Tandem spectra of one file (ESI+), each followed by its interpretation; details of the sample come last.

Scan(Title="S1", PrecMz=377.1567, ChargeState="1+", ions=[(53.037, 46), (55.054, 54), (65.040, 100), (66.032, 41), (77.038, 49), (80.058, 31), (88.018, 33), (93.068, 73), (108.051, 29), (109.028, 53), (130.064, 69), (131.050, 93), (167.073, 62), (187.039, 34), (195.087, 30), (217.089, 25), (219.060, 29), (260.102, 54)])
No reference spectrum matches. No confident formula. Small ions: 65.040 C5H5+, 55.054 C4H7+. RT 95 s.

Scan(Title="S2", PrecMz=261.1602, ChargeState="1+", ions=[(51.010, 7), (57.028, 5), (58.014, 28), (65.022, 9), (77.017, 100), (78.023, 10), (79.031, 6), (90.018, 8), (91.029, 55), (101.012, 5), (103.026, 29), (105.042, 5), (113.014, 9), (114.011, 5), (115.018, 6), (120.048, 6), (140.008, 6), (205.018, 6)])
Best ion formula, uncertain: C15H21N2O2+. This scan alone may not settle the call. Much of the strong signal is not assigned to this ion. RT 88 s.

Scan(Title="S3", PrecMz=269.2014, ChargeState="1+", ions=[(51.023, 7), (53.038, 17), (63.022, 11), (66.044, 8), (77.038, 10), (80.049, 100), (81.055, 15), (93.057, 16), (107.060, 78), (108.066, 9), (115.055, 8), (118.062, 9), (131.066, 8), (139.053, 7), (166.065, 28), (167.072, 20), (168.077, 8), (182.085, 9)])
[M+H]+ of C18H24N2, probably 6PPD, CC(C)CC(C)Nc1ccc(Nc2ccccc2)cc1. Likely class: Organonitrogen compounds. Estimated probability 0.88. RT 109 s.
Peak formulas, by exact mass: 51.023 C4H3+; 53.038 C4H5+; 63.022 C5H3+; 77.038 C6H5+ phenyl; 80.049 C5H6N+ (loss of C13H19N); 107.060 C6H7N2+ (loss of C12H18); 115.055 C9H7+ (loss of C9H18N2); 139.053 C11H7+ (loss of C7H18N2)
Chance of each structure for C18H24N2 [M+H]+: 88% 6PPD, CC(C)CC(C)Nc1ccc(Nc2ccccc2)cc1; 4% 4-N-hexan-2-yl-1-N-phenylbenzene-1,4-diamine, CCCCC(C)Nc1ccc(Nc2ccccc2)cc1; 8% something else

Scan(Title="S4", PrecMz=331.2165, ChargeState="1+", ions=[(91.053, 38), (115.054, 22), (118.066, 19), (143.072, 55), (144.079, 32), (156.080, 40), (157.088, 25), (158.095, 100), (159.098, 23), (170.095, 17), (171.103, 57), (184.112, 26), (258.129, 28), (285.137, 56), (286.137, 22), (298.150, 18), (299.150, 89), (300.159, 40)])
[M]+ of C23H27N2; best candidate, uncertain: CN1C(=CC2=[N+](C)c3ccccc3C2(C)C)C(C)(C)c2ccccc21. Estimated probability 0.59. RT 104 s.
Peak formulas, by exact mass: 91.053 C7H7+; 115.054 C9H7+; 118.066 C8H8N+; 144.079 C10H10N+ (loss of C13H17N); 156.080 C11H10N+ (loss of C12H17N); 158.095 C11H12N+ (loss of C12H15N); 170.095 C12H12N+ (loss of C11H15N); 184.112 C13H14N+ (loss of C10H13N); 258.129 C19H16N+ (loss of C4H11N)
Chance of each structure for C23H27N2 [M]+: 59% CN1C(=CC2=[N+](C)c3ccccc3C2(C)C)C(C)(C)c2ccccc21; 41% something else

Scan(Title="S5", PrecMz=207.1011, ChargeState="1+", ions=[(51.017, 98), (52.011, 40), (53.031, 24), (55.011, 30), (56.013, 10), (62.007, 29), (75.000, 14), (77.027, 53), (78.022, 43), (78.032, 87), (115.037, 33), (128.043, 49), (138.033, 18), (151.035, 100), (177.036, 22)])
Ion formula C12H15O3+; adduct and structure open. This scan alone may not settle the call. Much of the strong signal is not assigned to this ion. RT 94 s.

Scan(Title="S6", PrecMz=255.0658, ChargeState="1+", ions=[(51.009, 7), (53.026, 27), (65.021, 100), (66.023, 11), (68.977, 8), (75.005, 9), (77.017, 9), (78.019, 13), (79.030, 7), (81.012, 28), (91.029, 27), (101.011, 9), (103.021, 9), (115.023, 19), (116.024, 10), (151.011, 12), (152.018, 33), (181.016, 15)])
Best ion formula, uncertain: C15H11O4+. This scan alone may not settle the call. Much of the strong signal is not assigned to this ion. RT 89 s.

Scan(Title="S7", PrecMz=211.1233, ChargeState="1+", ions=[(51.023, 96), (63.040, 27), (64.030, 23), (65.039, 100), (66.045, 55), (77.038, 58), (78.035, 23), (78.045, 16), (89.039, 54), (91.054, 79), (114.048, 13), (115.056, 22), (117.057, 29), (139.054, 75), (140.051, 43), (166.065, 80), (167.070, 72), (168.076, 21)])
C14H15N2+; most likely C14H14N2 as [M+H]+. No structure assigned. Estimated probability 0.88. RT 109 s.
Peak formulas, by exact mass: 51.023 C4H3+ (loss of C10H12N2); 65.039 C5H5+ (loss of C9H10N2); 77.038 C6H5+ (loss of C8H10N2); 78.035 C5H4N+ (loss of C9H11N); 89.039 C7H5+ (loss of C7H10N2); 91.054 C7H7+ (loss of C7H8N2); 139.054 C11H7+ (loss of C3H8N2); 166.065 C12H8N+ (loss of C2H7N)
Chance of each structure for C14H14N2 [M+H]+: 7% N,N-diphenylaziridin-1-amine, c1ccc(N(c2ccccc2)N2CC2)cc1; 5% 2-ethenyl-1,1-diphenylhydrazine, C=CNN(c1ccccc1)c1ccccc1; 88% something else

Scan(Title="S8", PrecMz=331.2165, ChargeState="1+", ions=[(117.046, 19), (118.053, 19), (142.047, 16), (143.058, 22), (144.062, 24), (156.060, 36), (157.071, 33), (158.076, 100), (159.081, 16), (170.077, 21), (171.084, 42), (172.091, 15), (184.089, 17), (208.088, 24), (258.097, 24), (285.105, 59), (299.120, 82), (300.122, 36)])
Best ion formula, uncertain: C23H27N2+. This scan alone may not settle the call. Much of the strong signal is not assigned to this ion. RT 103 s.

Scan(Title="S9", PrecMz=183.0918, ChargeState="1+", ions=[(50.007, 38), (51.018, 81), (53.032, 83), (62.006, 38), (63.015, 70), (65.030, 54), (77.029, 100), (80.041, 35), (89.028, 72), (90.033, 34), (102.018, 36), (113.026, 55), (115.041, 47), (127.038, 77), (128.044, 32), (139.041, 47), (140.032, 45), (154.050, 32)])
Ion formula C12H11N2+; adduct and structure open. This scan alone may not settle the call. Much of the strong signal is not assigned to this ion. RT 103 s.

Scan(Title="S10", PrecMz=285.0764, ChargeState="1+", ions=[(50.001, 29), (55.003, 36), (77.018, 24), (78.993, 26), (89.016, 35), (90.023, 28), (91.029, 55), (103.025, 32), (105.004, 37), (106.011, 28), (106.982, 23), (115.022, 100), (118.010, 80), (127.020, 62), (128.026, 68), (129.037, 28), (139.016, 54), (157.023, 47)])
Ion formula C16H13O5+; adduct and structure open. This scan alone may not settle the call. Much of the strong signal is not assigned to this ion. RT 90 s.

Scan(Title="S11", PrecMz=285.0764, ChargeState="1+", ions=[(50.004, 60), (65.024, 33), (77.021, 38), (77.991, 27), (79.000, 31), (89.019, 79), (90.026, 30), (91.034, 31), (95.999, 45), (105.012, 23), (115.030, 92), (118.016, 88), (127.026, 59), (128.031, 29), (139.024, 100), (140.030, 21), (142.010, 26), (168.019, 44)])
Best ion formula, uncertain: C16H13O5+. This scan alone may not settle the call. Much of the strong signal is not assigned to this ion. RT 89 s.

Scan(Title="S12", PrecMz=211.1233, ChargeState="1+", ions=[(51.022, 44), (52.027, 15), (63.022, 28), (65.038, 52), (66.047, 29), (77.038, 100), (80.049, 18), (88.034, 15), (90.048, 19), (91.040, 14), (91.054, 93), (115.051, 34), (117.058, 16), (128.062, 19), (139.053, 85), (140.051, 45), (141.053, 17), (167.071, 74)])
C14H15N2+; most likely C14H14N2 as [M+H]+. No structure assigned. Estimated probability 0.88. RT 108 s.
Peak formulas, by exact mass: 51.022 C4H3+ (loss of C10H12N2); 63.022 C5H3+ (loss of C9H12N2); 65.038 C5H5+ (loss of C9H10N2); 77.038 C6H5+ (loss of C8H10N2); 80.049 C5H6N+ (loss of C9H9N); 91.054 C7H7+ (loss of C7H8N2); 139.053 C11H7+ (loss of C3H8N2)
Chance of each structure for C14H14N2 [M+H]+: 7% N,N-diphenylaziridin-1-amine, c1ccc(N(c2ccccc2)N2CC2)cc1; 5% 2-ethenyl-1,1-diphenylhydrazine, C=CNN(c1ccccc1)c1ccccc1; 88% something else

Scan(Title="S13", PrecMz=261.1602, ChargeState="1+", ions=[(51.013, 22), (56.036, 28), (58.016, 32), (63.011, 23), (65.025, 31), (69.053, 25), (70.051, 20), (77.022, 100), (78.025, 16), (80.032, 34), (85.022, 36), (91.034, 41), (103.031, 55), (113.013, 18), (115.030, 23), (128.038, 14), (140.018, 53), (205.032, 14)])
Best ion formula, uncertain: C15H21N2O2+. This scan alone may not settle the call. Much of the strong signal is not assigned to this ion. RT 89 s.

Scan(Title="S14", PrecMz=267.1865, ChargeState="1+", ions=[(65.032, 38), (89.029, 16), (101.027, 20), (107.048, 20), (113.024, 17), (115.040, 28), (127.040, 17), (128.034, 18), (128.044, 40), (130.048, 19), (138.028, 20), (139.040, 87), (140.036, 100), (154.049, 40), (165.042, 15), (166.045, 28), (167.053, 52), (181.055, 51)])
Best ion formula, uncertain: C18H23N2+. This scan alone may not settle the call. Much of the strong signal is not assigned to this ion. RT 103 s.

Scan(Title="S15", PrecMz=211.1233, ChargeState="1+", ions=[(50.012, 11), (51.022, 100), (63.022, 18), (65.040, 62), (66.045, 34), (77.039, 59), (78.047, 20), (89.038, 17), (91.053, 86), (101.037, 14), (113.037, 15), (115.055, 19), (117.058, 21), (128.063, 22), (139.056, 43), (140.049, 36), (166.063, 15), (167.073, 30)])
C14H15N2+; most likely C14H14N2 as [M+H]+. No structure assigned. Estimated probability 0.88. RT 108 s.
Peak formulas, by exact mass: 51.022 C4H3+ (loss of C10H12N2); 63.022 C5H3+ (loss of C9H12N2); 65.040 C5H5+ (loss of C9H10N2); 77.039 C6H5+ (loss of C8H10N2); 89.038 C7H5+ (loss of C7H10N2); 91.053 C7H7+ (loss of C7H8N2); 101.037 C8H5+ (loss of C6H10N2); 115.055 C9H7+ (loss of C5H8N2); 140.049 C10H6N+ (loss of C4H9N); 166.063 C12H8N+ (loss of C2H7N)
Chance of each structure for C14H14N2 [M+H]+: 7% N,N-diphenylaziridin-1-amine, c1ccc(N(c2ccccc2)N2CC2)cc1; 5% 2-ethenyl-1,1-diphenylhydrazine, C=CNN(c1ccccc1)c1ccccc1; 88% something else

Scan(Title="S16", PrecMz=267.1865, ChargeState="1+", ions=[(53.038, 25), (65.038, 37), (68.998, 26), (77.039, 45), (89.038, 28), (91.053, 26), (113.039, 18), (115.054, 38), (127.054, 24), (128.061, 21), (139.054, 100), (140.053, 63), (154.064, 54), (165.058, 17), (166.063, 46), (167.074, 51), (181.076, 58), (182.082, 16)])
Probably not a sample metabolite as such: calcium adduct ion, CaC14H29NO+. Estimated probability 0.55. RT 100 s.

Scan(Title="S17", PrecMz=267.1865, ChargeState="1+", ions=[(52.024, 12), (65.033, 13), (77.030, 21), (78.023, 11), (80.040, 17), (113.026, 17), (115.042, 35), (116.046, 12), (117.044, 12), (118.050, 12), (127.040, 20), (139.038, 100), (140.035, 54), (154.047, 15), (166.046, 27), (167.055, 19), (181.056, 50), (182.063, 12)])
Best ion formula, uncertain: C18H23N2+. This scan alone may not settle the call. Much of the strong signal is not assigned to this ion. RT 103 s.

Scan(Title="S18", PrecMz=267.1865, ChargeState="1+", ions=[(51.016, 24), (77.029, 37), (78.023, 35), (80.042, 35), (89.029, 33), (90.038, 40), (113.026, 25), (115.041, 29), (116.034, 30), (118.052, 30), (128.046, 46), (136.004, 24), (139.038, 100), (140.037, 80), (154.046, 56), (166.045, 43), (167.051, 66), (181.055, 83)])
Best ion formula, uncertain: C18H23N2+. This scan alone may not settle the call. Much of the strong signal is not assigned to this ion. RT 104 s.

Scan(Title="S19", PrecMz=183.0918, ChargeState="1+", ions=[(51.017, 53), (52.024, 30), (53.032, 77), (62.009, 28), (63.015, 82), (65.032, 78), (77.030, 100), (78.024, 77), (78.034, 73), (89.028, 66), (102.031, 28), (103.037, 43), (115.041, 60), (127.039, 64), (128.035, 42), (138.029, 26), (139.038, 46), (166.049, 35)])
Ion formula C12H11N2+; adduct and structure open. This scan alone may not settle the call. Much of the strong signal is not assigned to this ion. RT 103 s.

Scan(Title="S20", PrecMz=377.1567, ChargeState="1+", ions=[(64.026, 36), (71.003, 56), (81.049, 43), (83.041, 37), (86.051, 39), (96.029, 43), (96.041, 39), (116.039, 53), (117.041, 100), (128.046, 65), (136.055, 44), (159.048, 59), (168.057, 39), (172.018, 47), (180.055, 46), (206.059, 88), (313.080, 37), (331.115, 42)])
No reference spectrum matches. No confident formula. Losses from the precursor: C2H6O to 331.115. RT 99 s.

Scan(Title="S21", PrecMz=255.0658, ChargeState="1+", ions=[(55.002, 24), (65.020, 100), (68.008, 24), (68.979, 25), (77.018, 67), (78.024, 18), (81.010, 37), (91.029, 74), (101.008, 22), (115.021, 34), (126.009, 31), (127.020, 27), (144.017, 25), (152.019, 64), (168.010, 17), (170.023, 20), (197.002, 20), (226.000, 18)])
Best ion formula, uncertain: C15H11O4+. This scan alone may not settle the call. Much of the strong signal is not assigned to this ion. RT 89 s.

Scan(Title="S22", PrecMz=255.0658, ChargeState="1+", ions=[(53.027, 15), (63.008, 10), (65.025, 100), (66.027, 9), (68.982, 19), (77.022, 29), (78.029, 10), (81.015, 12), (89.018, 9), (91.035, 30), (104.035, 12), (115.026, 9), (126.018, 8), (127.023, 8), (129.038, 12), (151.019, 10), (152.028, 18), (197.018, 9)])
Best ion formula, uncertain: C15H11O4+. This scan alone may not settle the call. RT 88 s.

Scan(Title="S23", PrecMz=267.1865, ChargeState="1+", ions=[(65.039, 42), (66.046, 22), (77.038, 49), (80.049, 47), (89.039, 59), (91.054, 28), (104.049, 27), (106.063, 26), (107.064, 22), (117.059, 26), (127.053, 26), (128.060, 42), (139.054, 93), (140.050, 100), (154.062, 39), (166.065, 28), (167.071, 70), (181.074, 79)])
Probably not a sample metabolite as such: calcium adduct ion, CaC14H29NO+. Estimated probability 0.55. RT 105 s.

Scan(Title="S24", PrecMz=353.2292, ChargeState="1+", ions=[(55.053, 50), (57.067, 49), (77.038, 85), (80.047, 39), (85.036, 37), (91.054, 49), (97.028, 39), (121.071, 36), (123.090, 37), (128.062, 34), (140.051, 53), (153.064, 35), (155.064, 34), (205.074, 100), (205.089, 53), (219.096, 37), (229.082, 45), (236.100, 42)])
Best ion formula, uncertain: C20H33O5+. This scan alone may not settle the call. Much of the strong signal is not assigned to this ion. RT 101 s.

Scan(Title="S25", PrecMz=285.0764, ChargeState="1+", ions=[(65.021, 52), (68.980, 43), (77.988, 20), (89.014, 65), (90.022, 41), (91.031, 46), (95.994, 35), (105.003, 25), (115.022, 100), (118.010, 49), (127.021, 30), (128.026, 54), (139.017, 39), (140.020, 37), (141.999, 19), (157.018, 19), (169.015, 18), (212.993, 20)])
Best ion formula, uncertain: C16H13O5+. This scan alone may not settle the call. Much of the strong signal is not assigned to this ion. RT 89 s.

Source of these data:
Organism: Antarctic bacteria
Instrument: Agilent QTOF
Preparation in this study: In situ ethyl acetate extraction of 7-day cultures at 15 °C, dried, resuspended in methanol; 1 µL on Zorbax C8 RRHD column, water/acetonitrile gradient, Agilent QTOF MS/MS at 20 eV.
Sample metadata: medium: IMA
Dataset: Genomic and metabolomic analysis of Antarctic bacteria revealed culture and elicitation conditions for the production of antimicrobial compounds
